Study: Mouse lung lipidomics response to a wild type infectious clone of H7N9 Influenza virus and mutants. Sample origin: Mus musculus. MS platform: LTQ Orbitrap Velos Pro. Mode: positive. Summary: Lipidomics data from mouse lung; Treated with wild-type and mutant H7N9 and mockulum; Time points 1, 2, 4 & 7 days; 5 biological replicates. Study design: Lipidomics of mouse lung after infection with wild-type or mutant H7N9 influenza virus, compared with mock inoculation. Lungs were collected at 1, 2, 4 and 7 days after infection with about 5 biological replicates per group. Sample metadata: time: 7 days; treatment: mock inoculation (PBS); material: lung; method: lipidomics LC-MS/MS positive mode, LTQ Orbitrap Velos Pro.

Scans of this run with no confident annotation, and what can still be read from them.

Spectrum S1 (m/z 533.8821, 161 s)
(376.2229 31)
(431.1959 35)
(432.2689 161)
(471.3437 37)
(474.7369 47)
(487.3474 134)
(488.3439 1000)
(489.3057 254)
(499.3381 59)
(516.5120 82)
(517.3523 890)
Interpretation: Reads as inorganic or metal-containing ion. A better scan would help confirm this.

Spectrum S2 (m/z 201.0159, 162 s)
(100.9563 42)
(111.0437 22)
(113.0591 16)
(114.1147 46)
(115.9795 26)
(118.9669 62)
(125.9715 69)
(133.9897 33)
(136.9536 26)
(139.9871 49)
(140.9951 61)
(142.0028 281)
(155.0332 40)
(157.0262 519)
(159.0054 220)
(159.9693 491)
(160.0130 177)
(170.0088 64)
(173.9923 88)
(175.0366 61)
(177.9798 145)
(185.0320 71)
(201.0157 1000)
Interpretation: Precursor loses C2H2O to 159.0054, CO2 to 157.0262, C2H4O2 to 140.9951.

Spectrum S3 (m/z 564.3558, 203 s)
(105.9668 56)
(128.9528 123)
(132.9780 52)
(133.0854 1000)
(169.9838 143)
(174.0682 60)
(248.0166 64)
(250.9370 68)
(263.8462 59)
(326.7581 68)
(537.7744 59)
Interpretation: Likely dodecaethylene glycol, OCCOCCOCCOCCOCCOCCOCCOCCOCCOCCOCCOCCO (C24H50O13, [M+NH4]+).
Candidates for C24H50O13 [M+NH4]+, with the chance of each: dodecaethylene glycol, OCCOCCOCCOCCOCCOCCOCCOCCOCCOCCOCCOCCO: 0.75; not listed: 0.25
Peaks: 133.0854: C6H13O3+ (*CCOCCOCCO)

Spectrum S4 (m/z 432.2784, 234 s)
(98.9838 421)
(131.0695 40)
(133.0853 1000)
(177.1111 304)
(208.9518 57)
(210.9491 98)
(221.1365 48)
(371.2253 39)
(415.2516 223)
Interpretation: Likely Nonaethylene glycol, OCCOCCOCCOCCOCCOCCOCCOCCOCCO (C18H38O10, [M+NH4]+). Class: Organooxygen compounds.
Candidates for C18H38O10 [M+NH4]+, with the chance of each: Nonaethylene glycol, OCCOCCOCCOCCOCCOCCOCCOCCOCCO: 0.88; not listed: 0.12
Peaks: 415.2516: C18H39O10+ (NH3 lost); 221.1365: C10H21O5+ (*CCOCCOCCOCCOCCO); 177.1111: C8H17O4+ (*CCOCCOCCOCCO); 133.0853: C6H13O3+ (*CCOCCOCCO)

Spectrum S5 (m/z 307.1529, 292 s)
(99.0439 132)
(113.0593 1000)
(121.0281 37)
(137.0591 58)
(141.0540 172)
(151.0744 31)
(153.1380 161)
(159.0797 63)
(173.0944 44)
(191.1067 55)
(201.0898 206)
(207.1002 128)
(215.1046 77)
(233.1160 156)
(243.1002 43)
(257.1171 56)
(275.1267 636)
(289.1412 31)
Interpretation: Best ion formula, uncertain: C17H23O5+.
Peaks: 275.1267: C16H19O4+ (CH4O lost); 257.1171: C16H17O3+ (CH6O2 lost); 243.1002: C15H15O3+ (C2H8O2 lost); 233.1160: C14H17O3+ (C3H6O2 lost); 207.1002: C12H15O3+; 201.0898: C13H13O2+; 191.1067: C12H15O2+; 159.0797: C11H11O+; 141.0540: C7H9O3+; 137.0591: C8H9O2+; 113.0593: C6H9O2+; 99.0439: C5H7O2+

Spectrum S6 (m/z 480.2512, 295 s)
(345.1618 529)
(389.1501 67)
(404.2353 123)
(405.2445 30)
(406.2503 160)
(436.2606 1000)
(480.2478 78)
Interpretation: Candidate ion formulas, none certain: C32H34NO3+ (score 0.70, explains 76%). If right, neutral C32H33NO3, [M+H]+. If C32H34NO3+: fragments: 436.2606 C31H34NO+, 406.2503 C30H32N+, 404.2353 C30H30N+, 345.1618 C27H21+. Precursor loses C2H2O3 to 406.2503.

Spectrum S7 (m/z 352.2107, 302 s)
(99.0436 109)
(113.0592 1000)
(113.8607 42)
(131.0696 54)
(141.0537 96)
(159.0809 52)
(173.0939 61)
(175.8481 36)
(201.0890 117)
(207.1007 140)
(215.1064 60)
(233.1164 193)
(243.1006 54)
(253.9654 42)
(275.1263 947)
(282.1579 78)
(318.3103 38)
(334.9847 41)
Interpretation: Best ion formula, uncertain: C19H30NO5+.
Peaks: 275.1263: C16H19O4+ (C3H11NO lost); 233.1164: C14H17O3+; 207.1007: C12H15O3+; 141.0537: C7H9O3+; 131.0696: C6H11O3+; 113.0592: C6H9O2+; 99.0436: C5H7O2+

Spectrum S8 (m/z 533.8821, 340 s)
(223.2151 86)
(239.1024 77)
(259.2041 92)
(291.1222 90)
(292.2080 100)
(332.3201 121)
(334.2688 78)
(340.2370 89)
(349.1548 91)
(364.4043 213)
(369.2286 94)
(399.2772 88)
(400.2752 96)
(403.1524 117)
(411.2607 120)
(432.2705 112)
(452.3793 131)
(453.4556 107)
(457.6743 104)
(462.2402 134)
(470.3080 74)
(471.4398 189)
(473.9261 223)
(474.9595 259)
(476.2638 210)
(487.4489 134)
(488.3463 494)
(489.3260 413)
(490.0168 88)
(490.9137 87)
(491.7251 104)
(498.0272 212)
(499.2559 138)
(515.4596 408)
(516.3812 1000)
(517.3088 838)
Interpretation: Reads as inorganic or metal-containing ion. A better scan would help confirm this.

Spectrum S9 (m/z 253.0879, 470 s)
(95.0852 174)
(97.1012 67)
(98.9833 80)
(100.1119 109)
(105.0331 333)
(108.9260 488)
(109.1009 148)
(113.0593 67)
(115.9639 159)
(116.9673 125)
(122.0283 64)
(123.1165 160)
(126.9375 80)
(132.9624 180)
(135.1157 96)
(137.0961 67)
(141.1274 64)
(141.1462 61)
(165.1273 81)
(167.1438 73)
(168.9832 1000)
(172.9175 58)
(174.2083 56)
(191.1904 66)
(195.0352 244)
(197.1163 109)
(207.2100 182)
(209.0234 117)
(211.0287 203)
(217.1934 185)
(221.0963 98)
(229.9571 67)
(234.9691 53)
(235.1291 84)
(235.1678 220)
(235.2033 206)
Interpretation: Small ions: 165.1273 C11H17O+, 137.0961 C9H13O+, 135.1157 C10H15+, 123.1165 C9H15+, 113.0593 C6H9O2+, 109.1009 C8H13+, 97.1012 C7H13+, 95.0852 C7H11+.

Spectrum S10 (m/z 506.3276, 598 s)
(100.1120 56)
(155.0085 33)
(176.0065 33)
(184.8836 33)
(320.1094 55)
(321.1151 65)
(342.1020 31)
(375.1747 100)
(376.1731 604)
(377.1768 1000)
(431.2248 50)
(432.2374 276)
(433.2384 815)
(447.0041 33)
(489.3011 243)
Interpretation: Best ion formula, uncertain: C29H47NO4P+. What was isolated is the M+2 isotope of that ion.

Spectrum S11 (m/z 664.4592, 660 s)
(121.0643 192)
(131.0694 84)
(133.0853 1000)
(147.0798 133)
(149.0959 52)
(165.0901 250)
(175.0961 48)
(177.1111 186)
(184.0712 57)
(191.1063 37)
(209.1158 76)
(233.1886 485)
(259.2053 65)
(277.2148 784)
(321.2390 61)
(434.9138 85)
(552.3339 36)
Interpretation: [M+NH4]+ of C34H62O11; a weak lead is Oxtoxynol-10, CC(C)(C)CC(C)(C)c1ccc(OCCOCCOCCOCCOCCOCCOCCOCCOCCOCCO)cc1 or something close to it. Class: Benzene and substituted derivatives.
Candidates for C34H62O11 [M+NH4]+, with the chance of each: Oxtoxynol-10, CC(C)(C)CC(C)(C)c1ccc(OCCOCCOCCOCCOCCOCCOCCOCCOCCOCCO)cc1: 0.29; CCCCCCCCc1ccc(OCCOCCOCCOCCOCCOCCOCCOCCOCCOCCO)cc1: 0.09; CCCCCC(C)(C)c1ccc(OCCOCCOCCOCCOCCOCCOCCOCCOCCOCCO)cc1: 0.03; not listed: 0.59
Peaks: 277.2148: C18H29O2+; 259.2053: C18H27O+; 233.1886: C16H25O+; 209.1158: C12H17O3+; 177.1111: C8H17O4+; 175.0961: C8H15O4+; 165.0901: C10H13O2+; 149.0959: C10H13O+; 147.0798: C10H11O+; 133.0853: C6H13O3+; 131.0694: C6H11O3+; 121.0643: C8H9O+

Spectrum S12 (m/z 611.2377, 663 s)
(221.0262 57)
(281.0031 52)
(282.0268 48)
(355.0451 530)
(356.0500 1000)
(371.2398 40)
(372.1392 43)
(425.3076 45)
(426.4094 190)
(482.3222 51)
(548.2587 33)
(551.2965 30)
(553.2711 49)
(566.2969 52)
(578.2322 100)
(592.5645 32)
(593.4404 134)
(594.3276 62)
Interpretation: Reads as siloxane background ion. A better scan would help confirm this.

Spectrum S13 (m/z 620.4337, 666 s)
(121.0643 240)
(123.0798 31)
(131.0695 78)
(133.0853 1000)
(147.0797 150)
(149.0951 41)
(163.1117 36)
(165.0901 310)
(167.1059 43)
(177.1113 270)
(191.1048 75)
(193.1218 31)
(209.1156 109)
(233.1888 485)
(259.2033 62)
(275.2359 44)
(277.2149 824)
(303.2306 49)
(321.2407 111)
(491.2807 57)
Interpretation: [M+NH4]+ of C32H58O10; a weak lead is CCCCCCCCc1ccc(OCCOCCOCCOCCOCCOCCOCCOCCOCCO)cc1 or something close to it. Class: Benzene and substituted derivatives.
Candidates for C32H58O10 [M+NH4]+, with the chance of each: Igepal CA, CC(C)(C)CC(C)(C)c1ccc(OCCOCCOCCOCCOCCOCCOCCOCCOCCO)cc1: 0.30; CCCCCCCCc1ccc(OCCOCCOCCOCCOCCOCCOCCOCCOCCO)cc1: 0.14; not listed: 0.56
Peaks: 321.2407: C20H33O3+; 303.2306: C20H31O2+; 277.2149: C18H29O2+; 275.2359: C19H31O+; 233.1888: C16H25O+; 209.1156: C12H17O3+; 177.1113: C8H17O4+; 167.1059: C10H15O2+; 165.0901: C10H13O2+; 149.0951: C10H13O+; 147.0797: C10H11O+; 133.0853: C6H13O3+; 131.0695: C6H11O3+; 121.0643: C8H9O+

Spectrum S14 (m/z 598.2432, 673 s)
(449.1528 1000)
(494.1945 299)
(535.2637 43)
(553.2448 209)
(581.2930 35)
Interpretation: No confident match or formula.

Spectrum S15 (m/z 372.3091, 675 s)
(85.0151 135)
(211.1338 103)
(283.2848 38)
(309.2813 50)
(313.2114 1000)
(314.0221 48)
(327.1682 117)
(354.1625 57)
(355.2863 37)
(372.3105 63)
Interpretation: Best ion formula, uncertain: C21H42NO4+. A better scan would help confirm this. Much of the strong signal is not assigned to this ion.
